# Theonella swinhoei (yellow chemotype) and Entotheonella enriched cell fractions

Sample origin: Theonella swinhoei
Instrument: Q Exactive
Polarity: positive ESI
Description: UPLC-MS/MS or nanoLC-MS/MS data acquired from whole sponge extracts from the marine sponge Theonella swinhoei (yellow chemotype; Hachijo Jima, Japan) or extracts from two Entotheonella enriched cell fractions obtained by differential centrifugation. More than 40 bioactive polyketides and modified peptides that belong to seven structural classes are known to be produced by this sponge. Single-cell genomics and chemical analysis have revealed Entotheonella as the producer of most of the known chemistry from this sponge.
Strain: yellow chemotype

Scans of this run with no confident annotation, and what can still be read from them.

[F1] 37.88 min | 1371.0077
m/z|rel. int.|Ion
95.086|1188|C7H11+
97.065|1095|C6H9O+
99.081|1189|C6H11O+
105.034|3367|C7H5O+
109.102|807|C8H13+
113.060|10000|C6H9O2+
115.076|2520|C6H11O2+
117.091|2986|C6H13O2+
121.101|746|C9H13+
133.086|2172|
167.070|653|C9H11O3+
173.060|1289|
285.010|724|
313.273|2142|C19H37O3+
Annotation?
Tentative composition C73H146NO17P2+. Confidence 0.51.

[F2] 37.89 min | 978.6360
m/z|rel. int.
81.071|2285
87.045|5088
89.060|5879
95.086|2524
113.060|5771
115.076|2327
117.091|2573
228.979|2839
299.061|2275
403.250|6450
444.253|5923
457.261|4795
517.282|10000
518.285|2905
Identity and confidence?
Small ions: 89.060 C4H9O2+, 87.045 C4H7O2+, 81.071 C6H9+.

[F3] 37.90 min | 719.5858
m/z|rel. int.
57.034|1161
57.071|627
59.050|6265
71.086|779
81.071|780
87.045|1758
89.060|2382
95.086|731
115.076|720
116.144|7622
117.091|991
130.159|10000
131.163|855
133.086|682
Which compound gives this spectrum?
Small ions: 130.159 C8H20N+, 116.144 C7H18N+, 89.060 C4H9O2+, 87.045 C4H7O2+, 81.071 C6H9+, 71.086 C5H11+, 59.050 C3H7O+, 57.071 C4H9+, 57.034 C3H5O+.

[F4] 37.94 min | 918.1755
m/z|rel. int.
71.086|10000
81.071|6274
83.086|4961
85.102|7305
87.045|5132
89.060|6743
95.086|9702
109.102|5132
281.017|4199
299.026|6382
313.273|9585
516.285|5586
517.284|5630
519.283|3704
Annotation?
Small ions: 89.060 C4H9O2+, 87.045 C4H7O2+, 85.102 C6H13+, 83.086 C6H11+, 81.071 C6H9+, 71.086 C5H11+.

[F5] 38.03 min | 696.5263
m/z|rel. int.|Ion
57.034|461|C3H5O+
57.071|626|C4H9+
59.050|2360|C3H7O+
71.086|279|
87.045|456|C4H7O2+
89.060|694|C4H9O2+
115.075|258|
117.091|413|C6H13O2+
171.138|10000|C10H19O2+
172.141|1115|
199.169|1423|C12H23O2+
227.200|9829|C14H27O2+
228.204|1552|
309.279|286|
Identity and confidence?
Ion C36H74NO11+, likely [M+NH4]+ of C36H70O11; structure open. Confidence 0.80.
Chance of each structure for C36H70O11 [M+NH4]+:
- CCCCCCCCCCCC(=O)OCCOCCOCCOCCOCCOCCOCCOCCOC(=O)CCCCCCC, p=0.10
- not listed, p=0.90

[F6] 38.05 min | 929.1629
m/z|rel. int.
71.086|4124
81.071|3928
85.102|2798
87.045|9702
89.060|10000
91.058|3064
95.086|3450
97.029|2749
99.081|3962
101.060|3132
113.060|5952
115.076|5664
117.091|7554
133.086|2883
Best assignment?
Small ions: 89.060 C4H9O2+, 87.045 C4H7O2+, 85.102 C6H13+, 81.071 C6H9+, 71.086 C5H11+.

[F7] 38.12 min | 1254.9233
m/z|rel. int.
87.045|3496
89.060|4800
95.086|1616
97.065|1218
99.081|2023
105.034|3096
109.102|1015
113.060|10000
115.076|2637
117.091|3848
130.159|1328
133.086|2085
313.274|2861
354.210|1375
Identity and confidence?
Small ions: 130.159 C8H20N+, 89.060 C4H9O2+, 87.045 C4H7O2+.

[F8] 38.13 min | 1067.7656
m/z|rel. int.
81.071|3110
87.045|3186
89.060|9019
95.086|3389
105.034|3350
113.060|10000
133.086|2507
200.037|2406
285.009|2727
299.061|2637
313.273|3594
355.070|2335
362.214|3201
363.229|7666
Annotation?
Small ions: 89.060 C4H9O2+, 87.045 C4H7O2+, 81.071 C6H9+.

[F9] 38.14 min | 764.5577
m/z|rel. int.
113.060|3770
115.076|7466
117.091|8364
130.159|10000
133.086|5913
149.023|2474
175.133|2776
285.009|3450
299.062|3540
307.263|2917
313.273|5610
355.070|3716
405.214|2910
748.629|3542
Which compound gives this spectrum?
Small ions: 130.159 C8H20N+.

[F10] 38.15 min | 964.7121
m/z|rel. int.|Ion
81.071|2949|C6H9+
87.045|5293|C4H7O2+
89.060|10000|C4H9O2+
90.056|3896|
91.059|1797|
95.086|3335|C7H11+
99.081|2051|C6H11O+
105.034|2808|C7H5O+
113.060|8022|C6H9O2+
115.076|3088|C6H11O2+
117.091|4492|C6H13O2+
133.086|2915|
299.062|3337|
353.266|5210|
Identity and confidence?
Tentative composition C48H102NO17+. The call may need more than this one scan. Confidence 0.62.

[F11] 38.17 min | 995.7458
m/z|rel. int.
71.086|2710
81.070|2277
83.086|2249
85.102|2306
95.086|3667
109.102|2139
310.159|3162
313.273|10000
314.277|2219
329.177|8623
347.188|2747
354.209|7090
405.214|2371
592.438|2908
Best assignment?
Small ions: 85.102 C6H13+, 83.086 C6H11+, 81.070 C6H9+, 71.086 C5H11+.

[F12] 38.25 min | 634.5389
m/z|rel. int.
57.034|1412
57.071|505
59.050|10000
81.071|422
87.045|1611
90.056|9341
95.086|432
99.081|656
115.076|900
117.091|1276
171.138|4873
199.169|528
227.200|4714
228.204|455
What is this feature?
Ranked ion formulas (unconfirmed): C39H72NO5+ 0.44. Small ions: 90.056 C3H8NO2+, 87.045 C4H7O2+, 59.050 C3H7O+, 57.071 C4H9+, 57.034 C3H5O+.

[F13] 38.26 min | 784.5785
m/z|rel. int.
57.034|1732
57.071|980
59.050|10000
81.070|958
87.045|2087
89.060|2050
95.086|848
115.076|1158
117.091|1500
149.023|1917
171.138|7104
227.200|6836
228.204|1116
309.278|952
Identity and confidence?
Small ions: 89.060 C4H9O2+, 87.045 C4H7O2+, 59.050 C3H7O+, 57.071 C4H9+, 57.034 C3H5O+.

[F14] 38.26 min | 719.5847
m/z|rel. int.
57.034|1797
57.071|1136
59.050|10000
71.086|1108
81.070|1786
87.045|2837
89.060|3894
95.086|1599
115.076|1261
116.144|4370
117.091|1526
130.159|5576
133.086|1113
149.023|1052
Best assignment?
Small ions: 130.159 C8H20N+, 116.144 C7H18N+, 89.060 C4H9O2+, 87.045 C4H7O2+, 81.070 C6H9+, 71.086 C5H11+, 59.050 C3H7O+, 57.071 C4H9+, 57.034 C3H5O+.

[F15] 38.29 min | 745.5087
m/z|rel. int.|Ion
57.034|1821|C3H5O+
57.071|1063|C4H9+
59.050|10000|C3H7O+
71.086|986|C5H11+
87.045|2378|C4H7O2+
89.060|3289|C4H9O2+
115.076|1078|C6H11O2+
117.091|1409|C6H13O2+
130.159|2209|
144.175|1523|
149.023|1495|
171.138|1289|C10H19O2+
227.200|1484|C14H27O2+
745.506|2428|C38H74NaO12+ precursor
Identity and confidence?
[M+Na]+ of C38H74O12; a weak lead is CCCCCCCCCCCC(=O)OCCOCCOCCOCCOCCOCCOCCOCCOCCOC(=O)CCCCCCC or something close to it. Another ion of the same compound would help confirm this. Confidence 0.68.

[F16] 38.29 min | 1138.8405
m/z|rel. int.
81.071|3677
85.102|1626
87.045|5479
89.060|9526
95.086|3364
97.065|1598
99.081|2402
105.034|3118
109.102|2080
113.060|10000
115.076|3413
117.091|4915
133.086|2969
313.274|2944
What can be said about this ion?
Small ions: 89.060 C4H9O2+, 87.045 C4H7O2+, 85.102 C6H13+, 81.071 C6H9+.

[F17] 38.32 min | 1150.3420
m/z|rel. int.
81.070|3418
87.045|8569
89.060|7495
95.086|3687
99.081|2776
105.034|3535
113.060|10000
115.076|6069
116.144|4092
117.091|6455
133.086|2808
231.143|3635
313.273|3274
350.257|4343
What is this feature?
Small ions: 116.144 C7H18N+, 89.060 C4H9O2+, 87.045 C4H7O2+, 81.070 C6H9+.

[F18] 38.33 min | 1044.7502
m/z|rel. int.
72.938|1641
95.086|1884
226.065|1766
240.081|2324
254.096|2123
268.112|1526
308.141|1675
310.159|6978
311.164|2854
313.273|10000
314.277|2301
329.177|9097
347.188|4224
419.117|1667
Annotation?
No confident match or formula.

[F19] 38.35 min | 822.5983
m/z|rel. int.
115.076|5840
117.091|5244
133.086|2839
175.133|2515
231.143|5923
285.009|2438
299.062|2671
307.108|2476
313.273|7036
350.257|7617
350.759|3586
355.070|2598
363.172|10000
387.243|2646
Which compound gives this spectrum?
Unassigned.

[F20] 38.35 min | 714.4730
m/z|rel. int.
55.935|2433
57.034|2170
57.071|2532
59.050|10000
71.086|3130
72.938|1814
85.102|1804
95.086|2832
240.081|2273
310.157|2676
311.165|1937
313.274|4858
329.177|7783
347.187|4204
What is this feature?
Small ions: 85.102 C6H13+, 71.086 C5H11+, 59.050 C3H7O+, 57.071 C4H9+, 57.034 C3H5O+.

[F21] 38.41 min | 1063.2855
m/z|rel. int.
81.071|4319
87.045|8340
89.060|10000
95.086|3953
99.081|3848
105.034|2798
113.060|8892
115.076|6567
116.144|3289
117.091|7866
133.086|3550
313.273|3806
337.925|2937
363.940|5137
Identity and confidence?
Small ions: 116.144 C7H18N+, 89.060 C4H9O2+, 87.045 C4H7O2+, 81.071 C6H9+.

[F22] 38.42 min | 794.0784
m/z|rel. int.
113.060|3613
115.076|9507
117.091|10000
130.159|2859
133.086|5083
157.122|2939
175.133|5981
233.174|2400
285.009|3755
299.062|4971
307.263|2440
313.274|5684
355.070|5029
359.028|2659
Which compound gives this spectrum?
Small ions: 130.159 C8H20N+.

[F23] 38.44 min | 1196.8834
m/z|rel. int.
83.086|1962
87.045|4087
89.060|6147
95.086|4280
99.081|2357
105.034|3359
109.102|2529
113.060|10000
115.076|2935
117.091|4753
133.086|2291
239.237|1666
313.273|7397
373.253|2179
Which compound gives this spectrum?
Small ions: 89.060 C4H9O2+, 87.045 C4H7O2+, 83.086 C6H11+.

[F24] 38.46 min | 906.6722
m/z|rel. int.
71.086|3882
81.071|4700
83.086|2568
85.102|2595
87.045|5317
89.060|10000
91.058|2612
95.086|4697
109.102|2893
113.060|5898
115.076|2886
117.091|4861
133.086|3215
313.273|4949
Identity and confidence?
Small ions: 89.060 C4H9O2+, 87.045 C4H7O2+, 85.102 C6H13+, 83.086 C6H11+, 81.071 C6H9+, 71.086 C5H11+.

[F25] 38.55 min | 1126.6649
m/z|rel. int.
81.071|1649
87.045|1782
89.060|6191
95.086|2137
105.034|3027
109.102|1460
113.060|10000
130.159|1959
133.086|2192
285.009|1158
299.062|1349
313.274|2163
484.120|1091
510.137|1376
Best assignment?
Small ions: 130.159 C8H20N+, 89.060 C4H9O2+, 87.045 C4H7O2+, 81.071 C6H9+.

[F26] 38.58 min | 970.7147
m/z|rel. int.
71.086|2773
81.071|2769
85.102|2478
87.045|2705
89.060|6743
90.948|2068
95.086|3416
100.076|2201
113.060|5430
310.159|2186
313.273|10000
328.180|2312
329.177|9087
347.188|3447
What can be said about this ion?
Small ions: 89.060 C4H9O2+, 87.045 C4H7O2+, 85.102 C6H13+, 81.071 C6H9+, 71.086 C5H11+.

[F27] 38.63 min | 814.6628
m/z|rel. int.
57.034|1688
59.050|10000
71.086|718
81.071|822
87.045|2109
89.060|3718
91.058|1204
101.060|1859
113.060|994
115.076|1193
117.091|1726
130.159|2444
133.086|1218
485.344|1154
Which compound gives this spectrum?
Small ions: 130.159 C8H20N+, 89.060 C4H9O2+, 87.045 C4H7O2+, 81.071 C6H9+, 71.086 C5H11+, 59.050 C3H7O+, 57.034 C3H5O+.

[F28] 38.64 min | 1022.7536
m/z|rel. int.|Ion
71.086|2812|C5H11+
81.070|4001|C6H9+
83.086|2412|C6H11+
85.102|2688|C6H13+
87.045|4431|C4H7O2+
89.060|7935|C4H9O2+
95.086|4722|C7H11+
105.034|3079|C7H5O+
109.102|2600|C8H13+
113.060|10000|C6H9O2+
115.076|2520|C6H11O2+
117.091|3518|C6H13O2+
133.086|2842|
313.273|4817|C19H37O3+
Annotation?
Tentative composition C51H108NO18+. The call may need more than this one scan. Confidence 0.60.

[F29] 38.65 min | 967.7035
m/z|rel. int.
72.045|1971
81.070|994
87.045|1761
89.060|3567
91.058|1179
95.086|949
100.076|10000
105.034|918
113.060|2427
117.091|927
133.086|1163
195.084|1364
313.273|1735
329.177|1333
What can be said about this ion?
Small ions: 89.060 C4H9O2+, 87.045 C4H7O2+, 81.070 C6H9+, 72.045 C3H6NO+.
